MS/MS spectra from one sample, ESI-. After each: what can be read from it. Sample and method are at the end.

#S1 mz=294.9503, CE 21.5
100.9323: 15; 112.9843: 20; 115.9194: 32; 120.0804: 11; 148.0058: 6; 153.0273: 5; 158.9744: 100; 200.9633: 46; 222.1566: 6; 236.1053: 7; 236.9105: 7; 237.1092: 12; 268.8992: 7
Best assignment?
Likely inorganic or metal-containing ion. Retention time: 1694 s.

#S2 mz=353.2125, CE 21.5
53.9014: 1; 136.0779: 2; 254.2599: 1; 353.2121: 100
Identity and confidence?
Ion formula C23H29O3-; adduct and structure open. A better scan would help confirm this. Retention time: 1694 s.

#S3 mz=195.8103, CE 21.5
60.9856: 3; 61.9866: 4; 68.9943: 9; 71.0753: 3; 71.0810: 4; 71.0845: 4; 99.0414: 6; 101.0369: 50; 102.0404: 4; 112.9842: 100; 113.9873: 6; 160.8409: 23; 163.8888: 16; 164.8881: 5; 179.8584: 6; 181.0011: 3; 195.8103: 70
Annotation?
Likely inorganic or metal-containing ion. The spectrum may be mixed. Retention time: 1695 s.

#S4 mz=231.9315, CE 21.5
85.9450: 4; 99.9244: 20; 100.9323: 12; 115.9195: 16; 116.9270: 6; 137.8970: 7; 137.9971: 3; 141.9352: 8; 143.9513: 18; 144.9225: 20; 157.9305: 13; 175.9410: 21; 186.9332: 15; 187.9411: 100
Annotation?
Likely inorganic or metal-containing ion. Retention time: 1695 s.

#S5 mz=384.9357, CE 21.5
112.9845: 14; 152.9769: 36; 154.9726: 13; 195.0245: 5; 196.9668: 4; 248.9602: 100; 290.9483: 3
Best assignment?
Likely inorganic or metal-containing ion. Retention time: 1695 s.

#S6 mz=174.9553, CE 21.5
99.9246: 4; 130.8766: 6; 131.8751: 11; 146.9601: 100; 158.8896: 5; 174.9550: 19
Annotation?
Likely inorganic or metal-containing ion. Retention time: 1696 s.

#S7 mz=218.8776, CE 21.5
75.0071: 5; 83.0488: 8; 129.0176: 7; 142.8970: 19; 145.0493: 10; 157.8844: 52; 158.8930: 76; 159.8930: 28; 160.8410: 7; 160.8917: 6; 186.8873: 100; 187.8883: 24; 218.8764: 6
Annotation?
Likely inorganic or metal-containing ion. Retention time: 1696 s.

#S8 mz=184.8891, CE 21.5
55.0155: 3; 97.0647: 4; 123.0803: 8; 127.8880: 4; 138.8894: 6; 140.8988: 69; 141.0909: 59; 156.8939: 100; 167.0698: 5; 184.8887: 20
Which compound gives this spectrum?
Neutral losses: CO to 156.8939, CO2 to 140.8988. The spectrum may be mixed. Retention time: 1696 s.

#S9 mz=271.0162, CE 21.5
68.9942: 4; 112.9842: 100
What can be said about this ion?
Likely inorganic or metal-containing ion. Retention time: 1697 s.

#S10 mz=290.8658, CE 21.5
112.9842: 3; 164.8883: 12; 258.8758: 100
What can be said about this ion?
Likely inorganic or metal-containing ion. A better scan would help confirm this. Retention time: 1697 s.

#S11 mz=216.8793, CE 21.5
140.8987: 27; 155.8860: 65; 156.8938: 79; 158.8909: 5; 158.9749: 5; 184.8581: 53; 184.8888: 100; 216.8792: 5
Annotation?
Likely inorganic or metal-containing ion. Retention time: 1697 s.

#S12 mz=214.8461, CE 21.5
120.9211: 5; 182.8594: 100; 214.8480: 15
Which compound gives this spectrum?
Likely inorganic or metal-containing ion. A better scan would help confirm this. The spectrum may be mixed. Retention time: 1697 s.

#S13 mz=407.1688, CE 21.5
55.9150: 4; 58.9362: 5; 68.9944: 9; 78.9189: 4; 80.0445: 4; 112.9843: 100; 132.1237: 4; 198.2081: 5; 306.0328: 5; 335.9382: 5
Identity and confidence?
Ion formula C19H26F3O6-; adduct and structure open. This ion alone may not settle the call. Retention time: 1698 s.

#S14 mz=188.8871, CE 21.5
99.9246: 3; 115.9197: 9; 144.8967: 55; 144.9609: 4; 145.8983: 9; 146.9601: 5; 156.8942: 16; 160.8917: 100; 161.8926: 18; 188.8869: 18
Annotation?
Likely inorganic or metal-containing ion. Retention time: 1698 s.

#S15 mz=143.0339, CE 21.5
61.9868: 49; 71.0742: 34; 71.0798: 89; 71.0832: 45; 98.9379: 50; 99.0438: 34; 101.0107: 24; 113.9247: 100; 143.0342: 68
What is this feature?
Likely inorganic or metal-containing ion. A better scan would help confirm this. The spectrum may be mixed. Retention time: 1698 s.

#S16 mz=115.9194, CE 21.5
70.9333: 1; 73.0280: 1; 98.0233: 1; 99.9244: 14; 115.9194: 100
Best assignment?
Likely inorganic or metal-containing ion. Retention time: 1698 s.

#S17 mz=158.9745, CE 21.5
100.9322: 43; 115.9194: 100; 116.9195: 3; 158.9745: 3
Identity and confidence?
Likely inorganic or metal-containing ion. Retention time: 1698 s.

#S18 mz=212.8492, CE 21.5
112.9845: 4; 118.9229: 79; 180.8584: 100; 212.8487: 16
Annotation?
Likely inorganic or metal-containing ion. The spectrum may be mixed. Retention time: 1698 s.

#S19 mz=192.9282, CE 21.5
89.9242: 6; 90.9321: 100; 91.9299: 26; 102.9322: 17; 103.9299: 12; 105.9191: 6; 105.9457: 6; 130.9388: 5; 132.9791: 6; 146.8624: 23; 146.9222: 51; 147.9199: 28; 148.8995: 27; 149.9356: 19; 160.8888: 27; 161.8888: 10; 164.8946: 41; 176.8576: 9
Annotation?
Likely inorganic or metal-containing ion. Retention time: 1698 s.

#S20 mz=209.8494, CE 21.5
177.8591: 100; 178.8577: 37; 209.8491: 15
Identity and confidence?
Likely inorganic or metal-containing ion. A better scan would help confirm this. Retention time: 1699 s.

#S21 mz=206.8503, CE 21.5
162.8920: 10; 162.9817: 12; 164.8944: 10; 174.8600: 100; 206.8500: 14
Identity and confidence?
Likely inorganic or metal-containing ion. The spectrum may be mixed. Retention time: 1699 s.

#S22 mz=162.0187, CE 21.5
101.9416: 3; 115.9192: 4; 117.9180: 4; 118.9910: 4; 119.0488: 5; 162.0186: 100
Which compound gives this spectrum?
Likely inorganic or metal-containing ion. A better scan would help confirm this. Retention time: 1699 s.

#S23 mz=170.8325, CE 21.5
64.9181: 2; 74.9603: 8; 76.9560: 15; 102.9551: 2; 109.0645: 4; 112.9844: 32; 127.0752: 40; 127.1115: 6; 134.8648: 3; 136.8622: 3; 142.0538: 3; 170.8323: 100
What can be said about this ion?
Likely inorganic or metal-containing ion. The spectrum may be mixed. Retention time: 1699 s.

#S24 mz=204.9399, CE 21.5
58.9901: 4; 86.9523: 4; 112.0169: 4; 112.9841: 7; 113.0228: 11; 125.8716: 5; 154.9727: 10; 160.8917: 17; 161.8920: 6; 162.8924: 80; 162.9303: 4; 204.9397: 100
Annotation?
Likely inorganic or metal-containing ion. Retention time: 1699 s.

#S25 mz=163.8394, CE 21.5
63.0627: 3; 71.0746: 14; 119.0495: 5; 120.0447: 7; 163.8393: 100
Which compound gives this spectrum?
Likely inorganic or metal-containing ion. A better scan would help confirm this. Retention time: 1699 s.

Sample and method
Organism or sample type: Solanum lycopersicum
Acquired on: Thermo Q Exactive Plus Orbitrap
Run details: extract: isopropanol/chloroform/methanol lipid extraction; strain: Moneymaker; method: C30 reversed phase, negative mode; material: roots; treatment: control (no waterlogging); chromatography: Reversed phase; Thermo Accucore C30 (150 x 2.1mm,2.6um)
Title: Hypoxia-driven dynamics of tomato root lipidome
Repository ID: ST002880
